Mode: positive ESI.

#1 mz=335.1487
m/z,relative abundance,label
335.1481,100,C18H23O6+ (precursor)
317.1753,54,
317.1382,44,C18H21O5+ (loss of H2O)
289.1432,44,C17H21O4+ (loss of CH2O2)
271.1330,36,C17H19O3+ (loss of CH2O2 + H2O)
271.1693,36,
243.1383,34,C16H19O2+ (loss of C2H4O4)
229.1226,27,C15H17O2+ (loss of C3H6O4)
299.1640,25,
187.1120,23,C13H15O+ (loss of C5H8O5)
171.1170,22,C13H15+ (loss of C5H8O6)
173.0961,22,C12H13O+ (loss of C6H10O5)
159.1171,21,C12H15+ (loss of C6H8O6)
275.1281,20,C16H19O4+ (loss of C2H4O2)
215.1067,20,C14H15O2+ (loss of C4H8O4)
299.1276,18,C18H19O4+ (loss of 2 H2O)
289.1793,18,
157.1010,18,C12H13+ (loss of C6H10O6)
183.1171,18,C14H15+ (loss of C4H8O6)
257.1170,17,C16H17O3+ (loss of C2H6O3)
257.1542,16,C17H21O2+ (loss of CH2O4)
145.1014,16,C11H13+ (loss of C7H10O6)
201.1276,16,C14H17O+ (loss of C4H6O5)
225.1283,15,C16H17O+ (loss of C2H6O5)
107.0857,15,C8H11+
211.1120,15,C15H15O+ (loss of C3H8O5)
119.0858,15,C9H11+
253.1593,15,
Which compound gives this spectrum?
C18H23O6+; most likely C18H22O6 as [M+H]+. No structure assigned. Retention time: 392 s.

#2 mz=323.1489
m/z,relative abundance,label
323.1475,100,C17H23O6+ (precursor)
277.0708,88,
259.0601,70,
305.1377,61,C17H21O5+ (loss of H2O)
305.1743,56,
259.1330,51,C16H19O3+ (loss of CH2O2 + H2O)
291.0859,43,
277.1431,43,C16H21O4+ (loss of CH2O2)
235.0603,42,C12H11O5+ (loss of C5H12O)
245.1173,41,C15H17O3+ (loss of C2H6O3)
217.0498,39,
287.1641,38,
231.1379,37,C15H19O2+ (loss of C2H4O4)
217.1228,34,C14H17O2+ (loss of C3H6O4)
111.0805,31,C7H11O+
287.1277,29,C17H19O4+ (loss of 2 H2O)
153.0914,28,C9H13O2+ (loss of C8H10O4)
203.1064,28,C13H15O2+ (loss of C4H8O4)
171.1169,27,C13H15+ (loss of C4H8O6)
259.1689,26,
199.1120,25,C14H15O+ (loss of C3H8O5)
216.0774,24,
161.0963,24,C11H13O+ (loss of C6H10O5)
145.1012,24,C11H13+ (loss of C6H10O6)
263.1280,24,C15H19O4+ (loss of C2H4O2)
189.0909,24,C12H13O2+ (loss of C5H10O4)
119.0855,23,C9H11+
157.1012,23,C12H13+ (loss of C5H10O6)
What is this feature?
C17H23O6+; most likely C17H22O6 as [M+H]+. No structure assigned. Retention time: 383 s.

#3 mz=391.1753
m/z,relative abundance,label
391.1755,100,C21H27O7+ (precursor)
114.0915,65,
149.0236,53,C8H5O3+
373.1654,37,C21H25O6+ (loss of H2O)
345.1701,30,C20H25O5+ (loss of CH2O2)
327.1595,29,C20H23O4+ (loss of CH2O2 + H2O)
285.1486,19,C18H21O3+ (loss of C3H6O4)
313.1432,18,C19H21O4+ (loss of C2H6O3)
355.1529,18,
299.1641,18,C19H23O3+ (loss of C2H4O4)
281.1536,17,C19H21O2+ (loss of C2H6O5)
225.1283,16,C16H17O+ (loss of C5H10O6)
355.1927,15,
253.1232,15,C17H17O2+ (loss of C4H10O5)
147.0808,14,C10H11O+
359.1539,14,
373.2024,14,
239.1436,13,C17H19O+ (loss of C4H8O6)
373.1266,13,
327.1962,13,
157.1012,13,C12H13+
271.1332,13,C17H19O3+ (loss of C4H8O4)
295.1327,12,C19H19O3+ (loss of C2H8O4)
197.1324,12,C15H17+ (loss of C6H10O7)
267.1393,12,C18H19O2+ (loss of C3H8O5)
109.0652,12,C7H9O+
215.1067,12,C14H15O2+ (loss of C7H12O5)
171.1170,12,C13H15+
What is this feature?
C21H27O7+; most likely C21H26O7 as [M+H]+. No structure assigned. Retention time: 387 s.

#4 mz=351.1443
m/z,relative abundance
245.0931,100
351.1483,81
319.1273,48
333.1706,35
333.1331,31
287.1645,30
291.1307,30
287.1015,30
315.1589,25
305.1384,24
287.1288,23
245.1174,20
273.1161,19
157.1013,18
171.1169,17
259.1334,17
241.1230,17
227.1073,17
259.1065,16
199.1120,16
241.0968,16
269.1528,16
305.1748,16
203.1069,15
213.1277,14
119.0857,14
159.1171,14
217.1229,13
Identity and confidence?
Losses from the precursor: H2O to 333.1331, CH2O2 to 305.1384, CH2O2 + H2O to 287.1288. Low-mass fragments fit 171.1169 C13H15+, 159.1171 C12H15+, 157.1013 C12H13+, 119.0857 C9H11+. Retention time: 370 s.

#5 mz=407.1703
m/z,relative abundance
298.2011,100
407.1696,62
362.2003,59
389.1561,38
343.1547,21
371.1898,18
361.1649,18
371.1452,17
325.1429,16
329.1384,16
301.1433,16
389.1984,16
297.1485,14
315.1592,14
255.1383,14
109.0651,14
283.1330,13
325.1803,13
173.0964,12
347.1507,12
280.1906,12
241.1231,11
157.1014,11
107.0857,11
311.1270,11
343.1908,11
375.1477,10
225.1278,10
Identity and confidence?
C21H27O8+; most likely C21H26O8 as [M+H]+. No structure assigned. Retention time: 374 s.

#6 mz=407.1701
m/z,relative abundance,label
407.1685,100,C21H27O8+ (precursor)
389.1546,45,
343.1544,33,C20H23O5+ (loss of CH2O2 + H2O)
361.1649,32,C20H25O6+ (loss of CH2O2)
389.1978,29,
371.1483,29,C21H23O6+ (loss of 2 H2O)
371.1869,28,
283.1327,28,C18H19O3+ (loss of C3H8O5)
329.1386,27,C19H21O5+ (loss of C2H6O3)
343.1916,25,
297.1482,24,C19H21O3+ (loss of C2H6O5)
269.1530,23,C18H21O2+ (loss of C3H6O6)
109.0648,23,C7H9O+
325.1748,22,
315.1597,22,C19H23O4+ (loss of C2H4O4)
301.1433,22,C18H21O4+ (loss of C3H6O4)
325.1435,21,C20H21O4+ (loss of CH6O4)
255.1395,21,
269.1173,21,C17H17O3+ (loss of C4H10O5)
133.1013,21,C10H13+
287.1276,20,C17H19O4+ (loss of C4H8O4)
347.1499,19,C19H23O6+ (loss of C2H4O2)
145.1011,19,C11H13+
311.1272,19,C19H19O4+ (loss of C2H8O4)
157.1013,18,C12H13+
159.0804,18,C11H11O+
187.1121,18,C13H15O+
329.1749,18,C20H25O4+ (loss of CH2O4)
What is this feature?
C21H27O8+; most likely C21H26O8 as [M+H]+. No structure assigned. Retention time: 387 s.

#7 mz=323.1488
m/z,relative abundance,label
323.1481,100,C17H23O6+ (precursor)
305.1381,94,C17H21O5+ (loss of H2O)
259.1329,57,C16H19O3+ (loss of CH2O2 + H2O)
305.1746,52,
277.1434,52,C16H21O4+ (loss of CH2O2)
245.1170,41,C15H17O3+ (loss of C2H6O3)
217.1228,41,C14H17O2+ (loss of C3H6O4)
231.1381,40,C15H19O2+ (loss of C2H4O4)
287.1277,36,C17H19O4+ (loss of 2 H2O)
287.1641,35,
203.1070,32,C13H15O2+ (loss of C4H8O4)
199.1117,30,C14H15O+ (loss of C3H8O5)
263.1278,29,C15H19O4+ (loss of C2H4O2)
189.1277,28,C13H17O+ (loss of C4H6O5)
159.1169,28,C12H15+ (loss of C5H8O6)
171.1170,28,C13H15+ (loss of C4H8O6)
227.1069,27,C15H15O2+ (loss of C2H8O4)
161.0964,27,C11H13O+ (loss of C6H10O5)
157.1013,26,C12H13+ (loss of C5H10O6)
175.1118,25,C12H15O+ (loss of C5H8O5)
119.0858,24,C9H11+
133.1013,24,C10H13+ (loss of C7H10O6)
259.1691,23,
145.1013,23,C11H13+ (loss of C6H10O6)
213.1275,23,C15H17O+ (loss of C2H6O5)
173.0965,22,C12H13O+ (loss of C5H10O5)
173.1329,22,C13H17+ (loss of C4H6O6)
241.1223,22,C16H17O2+ (loss of CH6O4)
Best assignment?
C17H23O6+; most likely C17H22O6 as [M+H]+. No structure assigned. Retention time: 374 s.

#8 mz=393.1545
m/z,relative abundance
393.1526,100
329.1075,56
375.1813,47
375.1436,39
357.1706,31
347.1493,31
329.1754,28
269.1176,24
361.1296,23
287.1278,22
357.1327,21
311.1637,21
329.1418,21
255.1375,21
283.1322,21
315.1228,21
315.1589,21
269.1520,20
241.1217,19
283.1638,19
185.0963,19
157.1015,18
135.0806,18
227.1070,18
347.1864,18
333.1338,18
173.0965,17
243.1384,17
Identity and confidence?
Losses from the precursor: H2O to 375.1436, CH4O to 361.1296, 2 H2O to 357.1327, CH2O2 to 347.1493. Low-mass fragments fit 157.1015 C12H13+, 135.0806 C9H11O+. Retention time: 379 s.

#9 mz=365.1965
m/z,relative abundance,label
365.1944,100,C20H29O6+ (precursor)
347.1490,72,
329.1380,57,
347.1864,55,C20H27O5+ (loss of H2O)
301.1430,54,C18H21O4+ (loss of C2H8O2)
319.1541,52,C18H23O5+ (loss of C2H6O)
329.1750,49,C20H25O4+ (loss of 2 H2O)
301.1794,46,C19H25O3+ (loss of CH2O2 + H2O)
255.1384,38,C17H19O2+ (loss of C3H10O4)
287.1277,38,C17H19O4+ (loss of C3H10O2)
259.1335,37,C16H19O3+ (loss of C4H10O3)
241.1227,36,
305.1381,36,C17H21O5+ (loss of C3H8O)
273.1487,35,C17H21O3+ (loss of C3H8O3)
213.1272,34,C15H17O+ (loss of C5H12O5)
283.1690,33,C19H23O2+ (loss of CH6O4)
171.1170,33,C13H15+ (loss of C7H14O6)
245.1172,32,C15H17O3+ (loss of C5H12O3)
283.1330,31,C18H19O3+ (loss of C2H10O3)
227.1077,30,
231.1380,29,C15H19O2+ (loss of C5H10O4)
157.1013,29,C12H13+
319.1900,29,C19H27O4+ (loss of CH2O2)
199.1119,29,C14H15O+ (loss of C6H14O5)
107.0856,28,C8H11+
227.1431,28,C16H19O+ (loss of C4H10O5)
333.1342,28,
109.0651,27,C7H9O+
Best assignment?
C20H29O6+; most likely C20H28O6 as [M+H]+. No structure assigned. Retention time: 389 s.

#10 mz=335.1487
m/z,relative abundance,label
335.1480,100,C18H23O6+ (precursor)
317.1751,51,
317.1385,46,C18H21O5+ (loss of H2O)
289.1432,43,C17H21O4+ (loss of CH2O2)
271.1329,39,C17H19O3+ (loss of CH2O2 + H2O)
299.1639,33,
243.1376,30,C16H19O2+ (loss of C2H4O4)
229.1224,30,C15H17O2+ (loss of C3H6O4)
271.1689,27,
275.1281,26,C16H19O4+ (loss of C2H4O2)
299.1274,25,C18H19O4+ (loss of 2 H2O)
215.1073,23,C14H15O2+ (loss of C4H8O4)
159.1171,21,C12H15+ (loss of C6H8O6)
257.1169,20,C16H17O3+ (loss of C2H6O3)
145.1014,19,C11H13+ (loss of C7H10O6)
201.1279,18,C14H17O+ (loss of C4H6O5)
157.1016,18,C12H13+ (loss of C6H10O6)
257.1534,18,C17H21O2+ (loss of CH2O4)
303.1248,18,
173.0966,18,C12H13O+ (loss of C6H10O5)
211.1126,18,C15H15O+ (loss of C3H8O5)
197.1329,17,C15H17+ (loss of C3H6O6)
289.1792,17,
225.1281,16,C16H17O+ (loss of C2H6O5)
171.1169,16,C13H15+ (loss of C5H8O6)
107.0856,16,C8H11+
185.1326,15,C14H17+ (loss of C4H6O6)
187.1117,15,C13H15O+ (loss of C5H8O5)
Best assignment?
C18H23O6+; most likely C18H22O6 as [M+H]+. No structure assigned. Retention time: 385 s.

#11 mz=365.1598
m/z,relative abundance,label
365.1585,100,C19H25O7+ (precursor)
347.1489,41,C19H23O6+ (loss of H2O)
301.1431,38,C18H21O4+ (loss of CH2O2 + H2O)
347.1864,32,
319.1540,30,C18H23O5+ (loss of CH2O2)
241.1225,29,C16H17O2+ (loss of C3H8O5)
329.1378,29,C19H21O5+ (loss of 2 H2O)
329.1746,26,
273.1486,23,C17H21O3+ (loss of C2H4O4)
301.1790,21,
255.1380,20,C17H19O2+ (loss of C2H6O5)
305.1381,20,C17H21O5+ (loss of C2H4O2)
287.1277,20,C17H19O4+ (loss of C2H6O3)
259.1327,20,C16H19O3+ (loss of C3H6O4)
245.1170,20,C15H17O3+ (loss of C4H8O4)
283.1690,19,
283.1327,19,C18H19O3+ (loss of CH6O4)
173.0966,18,C12H13O+ (loss of C7H12O6)
217.1226,18,C14H17O2+ (loss of C5H8O5)
171.1170,18,C13H15+ (loss of C6H10O7)
199.1124,18,C14H15O+ (loss of C5H10O6)
227.1072,18,C15H15O2+ (loss of C4H10O5)
157.1017,18,C12H13+
107.0857,17,C8H11+
145.1013,17,C11H13+
185.0963,16,C13H13O+ (loss of C6H12O6)
119.0855,16,C9H11+
269.1171,15,C17H17O3+ (loss of C2H8O4)
What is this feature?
C19H25O7+; most likely C19H24O7 as [M+H]+. No structure assigned. Retention time: 390 s.

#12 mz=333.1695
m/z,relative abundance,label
333.1711,100,C19H25O5+ (precursor)
301.1183,92,
315.1591,58,C19H23O4+ (loss of H2O)
287.1640,43,C18H23O3+ (loss of CH2O2)
196.0245,38,
315.1227,38,
269.1535,37,C18H21O2+ (loss of CH2O2 + H2O)
138.0915,29,
255.1382,28,C17H19O2+ (loss of C2H6O3)
297.1482,26,C19H21O3+ (loss of 2 H2O)
273.1207,26,
241.1225,24,C16H17O2+ (loss of C3H8O3)
227.1429,23,C16H19O+ (loss of C3H6O4)
273.1494,21,C17H21O3+ (loss of C2H4O2)
171.1169,21,C13H15+ (loss of C6H10O5)
227.1072,20,C15H15O2+ (loss of C4H10O3)
157.1014,20,C12H13+ (loss of C7H12O5)
213.1266,19,
287.1283,19,C17H19O4+ (loss of C2H6O)
199.1119,17,C14H15O+ (loss of C5H10O4)
187.1122,17,C13H15O+ (loss of C6H10O4)
241.1586,17,C17H21O+ (loss of C2H4O4)
173.0965,17,C12H13O+ (loss of C7H12O4)
119.0854,16,C9H11+
185.0966,16,C13H13O+ (loss of C6H12O4)
213.0912,16,C14H13O2+ (loss of C5H12O3)
185.1328,16,C14H17+ (loss of C5H8O5)
159.1171,16,C12H15+ (loss of C7H10O5)
What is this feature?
The ion is C19H25O5+. Retention time: 380 s.

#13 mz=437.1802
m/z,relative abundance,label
437.1816,100,C22H29O9+ (precursor)
419.1644,64,
401.2045,41,
373.1642,37,C21H25O6+ (loss of CH2O2 + H2O)
285.1485,37,C18H21O3+ (loss of C4H8O6)
391.1729,36,
359.1494,35,C20H23O6+ (loss of C2H6O3)
355.1522,35,
341.1394,35,C20H21O5+ (loss of C2H8O4)
401.1512,34,
267.1381,33,C18H19O2+ (loss of C4H10O7)
119.0858,33,C9H11+
253.1238,31,C17H17O2+ (loss of C5H12O7)
161.0962,30,C11H13O+
405.1534,29,C21H25O8+ (loss of CH4O)
327.1593,29,C20H23O4+ (loss of C2H6O5)
225.1281,28,C16H17O+
95.0494,28,C6H7O+
313.1428,28,C19H21O4+ (loss of C3H8O5)
135.0807,28,C9H11O+
227.1074,27,C15H15O2+
107.0857,27,C8H11+
109.0653,27,C7H9O+
187.1118,27,C13H15O+
345.1710,27,C20H25O5+ (loss of C2H4O4)
419.2125,27,
229.1225,26,C15H17O2+
171.1170,26,C13H15+
Identity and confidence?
C22H29O9+; most likely C22H28O9 as [M+H]+. No structure assigned. This scan alone may not settle the call. Retention time: 381 s.

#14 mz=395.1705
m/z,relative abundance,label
395.1689,100,C20H27O8+ (precursor)
377.1582,67,
331.1541,53,C19H23O5+ (loss of CH2O2 + H2O)
359.1494,47,C20H23O6+ (loss of 2 H2O)
299.1275,43,C18H19O4+ (loss of C2H8O4)
317.1382,42,C18H21O5+ (loss of C2H6O3)
271.1329,40,C17H19O3+ (loss of C3H8O5)
285.1487,40,C18H21O3+ (loss of C2H6O5)
229.1228,39,C15H17O2+ (loss of C5H10O6)
313.1429,36,C19H21O4+ (loss of CH6O4)
349.1656,35,C19H25O6+ (loss of CH2O2)
363.1443,34,C19H23O7+ (loss of CH4O)
173.0964,33,C12H13O+
257.1175,32,C16H17O3+ (loss of C4H10O5)
243.1381,32,C16H19O2+ (loss of C4H8O6)
359.1861,31,
289.1429,30,C17H21O4+ (loss of C3H6O4)
211.1123,30,C15H15O+ (loss of C5H12O7)
303.1590,29,C18H23O4+ (loss of C2H4O4)
123.0804,28,C8H11O+
345.1337,28,C19H21O6+ (loss of CH6O2)
107.0857,28,C8H11+
187.1116,26,C13H15O+
119.0858,25,C9H11+
109.0650,25,C7H9O+
135.0805,25,C9H11O+
215.1072,25,C14H15O2+ (loss of C6H12O6)
157.1013,25,C12H13+
What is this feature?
C20H27O8+; most likely C20H26O8 as [M+H]+. No structure assigned. Retention time: 392 s.

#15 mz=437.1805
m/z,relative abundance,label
437.1830,100,C22H29O9+ (precursor)
419.1667,68,
373.1641,56,C21H25O6+ (loss of CH2O2 + H2O)
359.1502,38,C20H23O6+ (loss of C2H6O3)
355.1519,37,
401.1535,36,
341.1396,35,C20H21O5+ (loss of C2H8O4)
313.1427,35,C19H21O4+ (loss of C3H8O5)
299.1273,33,C18H19O4+ (loss of C4H10O5)
135.0804,31,C9H11O+
401.2056,30,
327.1600,28,C20H23O4+ (loss of C2H6O5)
295.1321,28,C19H19O3+ (loss of C3H10O6)
355.1934,27,
391.1781,26,
161.0961,26,C11H13O+
109.0651,26,C7H9O+
133.1015,26,C10H13+
257.1174,26,C16H17O3+ (loss of C6H12O6)
281.1189,26,
83.0494,26,C5H7O+
177.0916,26,C11H13O2+
119.0856,26,C9H11+
123.0808,25,C8H11O+
159.1169,25,C12H15+
285.1485,25,C18H21O3+ (loss of C4H8O6)
145.1012,25,C11H13+
173.0957,25,C12H13O+
What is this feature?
C22H29O9+; most likely C22H28O9 as [M+H]+. No structure assigned. Class: Prenol lipids. Retention time: 376 s.

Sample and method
Source given for the study: environmental samples
Acquired on: Q-Exactive
Preparation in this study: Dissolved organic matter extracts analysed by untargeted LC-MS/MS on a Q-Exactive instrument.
Study design: Non-targeted LC-MS/MS of dissolved organic matter extracts from seawater at a pier. Runs appear to cover different sample volumes or extraction amounts (100, 500, 1000, 1L1g) with five replicates each plus blanks.
This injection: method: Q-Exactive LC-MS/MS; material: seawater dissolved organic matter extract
Project: DOM Scripps Pier - 02162016
